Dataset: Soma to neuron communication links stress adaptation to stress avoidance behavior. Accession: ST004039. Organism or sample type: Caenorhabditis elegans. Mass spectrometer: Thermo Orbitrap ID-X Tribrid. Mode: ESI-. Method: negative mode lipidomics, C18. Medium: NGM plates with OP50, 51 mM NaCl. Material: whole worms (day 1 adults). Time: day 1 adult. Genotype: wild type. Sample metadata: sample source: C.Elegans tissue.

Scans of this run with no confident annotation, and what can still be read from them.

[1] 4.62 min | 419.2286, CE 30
59.0140   100 [C2H3O2-] | 113.0609   52 [C6H9O2-] | 154.9927   31 | 171.9935   26 | 219.0742   28 |
255.2324   44 [C16H31O2-] | 364.8244   33
Assignment: Composition C20H35O9-; not identified further. A better scan would help confirm this. The spectrum may be mixed.

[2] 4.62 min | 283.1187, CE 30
83.0505   100 [C5H7O-] | 99.0444   68 [C5H7O2-] | 204.8970   51 | 239.1626   65 | 283.1181   68 [precursor]
Assignment: Tentative composition C14H19O6-. A better scan would help confirm this. The spectrum may be mixed.

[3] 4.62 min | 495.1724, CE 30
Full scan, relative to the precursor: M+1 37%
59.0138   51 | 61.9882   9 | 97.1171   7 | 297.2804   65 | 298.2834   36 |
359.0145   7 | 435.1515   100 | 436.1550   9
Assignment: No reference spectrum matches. Formula: undetermined. Precursor loses C2H4O2 to 435.1515.

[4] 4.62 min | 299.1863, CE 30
59.0139   63 [C2H3O2-] | 87.0088   33 [C3H3O3-] | 217.0034   69 | 299.1874   100 [precursor]
Assignment: Tentative composition C16H27O5-. The spectrum may be mixed.

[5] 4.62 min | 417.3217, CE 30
59.0138   100 [C2H3O2-] | 143.0711   8 [C7H11O3-] | 208.1340   7 | 235.9243   7 | 294.2265   6 |
405.4878   7
Assignment: Tentative composition C23H45O6-. The spectrum may be mixed.

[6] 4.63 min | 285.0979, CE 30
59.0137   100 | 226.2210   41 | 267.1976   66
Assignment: Tentative composition C13H17O7-. The spectrum may be mixed.

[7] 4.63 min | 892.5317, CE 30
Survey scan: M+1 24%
277.2176   42 [C18H29O2-] | 291.1962   47 [C18H27O3-] | 301.2177   100 [C20H29O2-] | 305.2126   25 [C19H29O3-]
Assignment: Tentative composition C48H79NO12P-. A better scan would help confirm this.

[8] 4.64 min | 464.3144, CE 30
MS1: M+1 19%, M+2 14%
59.0137   16 [C2H3O2-] | 61.9882   30 | 66.0634   15 | 90.9234   13 | 97.9588   14 |
140.0122   19 [C2H7NO4P-] | 184.8045   13 | 196.0378   30 [C5H11NO5P-] | 267.2691   19 [C18H35O-] | 464.3153   100 [precursor]
Assignment: Tentative composition C23H47NO6P-. A better scan would help confirm this.

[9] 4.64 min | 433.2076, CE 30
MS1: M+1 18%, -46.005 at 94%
59.0138   100 [C2H3O2-] | 70.8814   15 | 82.0248   17 | 85.8854   17 | 87.0088   31 [C3H3O3-] |
419.9986   17
Assignment: Tentative composition C20H33O10-.

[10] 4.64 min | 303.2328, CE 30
57.0348   6 [C3H5O-] | 59.0137   41 [C2H3O2-] | 87.0090   8 | 292.7428   7 | 303.2331   100 [precursor]
Assignment: C20H31O2-; most likely C20H32O2 as [M-H]-. No structure assigned. A better scan would help confirm this. The spectrum may be mixed.

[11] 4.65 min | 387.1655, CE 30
59.0139   100 [C2H3O2-] | 189.2217   19 | 223.7417   19 | 280.1707   24
Assignment: Tentative composition C18H27O9-. The spectrum may be mixed.

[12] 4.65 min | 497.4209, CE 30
59.0137   79 [C2H3O2-] | 61.9882   29 | 437.1538   61 | 437.3988   33 [C28H53O3- (C2H4O2 lost)] | 438.1541   18 |
463.4169   52 | 479.4108   100 [C30H55O4- (H2O lost)]
Assignment: Tentative composition C30H57O5-. The spectrum may be mixed.

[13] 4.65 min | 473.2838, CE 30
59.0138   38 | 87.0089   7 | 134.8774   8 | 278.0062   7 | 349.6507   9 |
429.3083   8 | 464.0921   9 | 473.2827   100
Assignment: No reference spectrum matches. Ranked ion formulas (unconfirmed): C27H41N2O3S-, score 0.18. The spectrum may be mixed.

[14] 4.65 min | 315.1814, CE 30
53.0732   12 | 59.0137   100 [C2H3O2-] | 59.0228   13 | 87.0090   39 [C3H3O3-] | 91.0218   64 |
93.0193   18 [C2H5O4-] | 255.2333   34 | 280.9827   15 | 315.1829   45 [precursor]
Assignment: Composition C16H27O6-; not identified further. A better scan would help confirm this. The spectrum may be mixed.

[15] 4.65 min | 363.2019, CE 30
59.0139   100 [C2H3O2-] | 67.9899   29 [C3O2-•] | 113.0612   44 [C6H9O2-] | 135.9501   32
Assignment: Tentative composition C17H31O8-. The spectrum may be mixed.
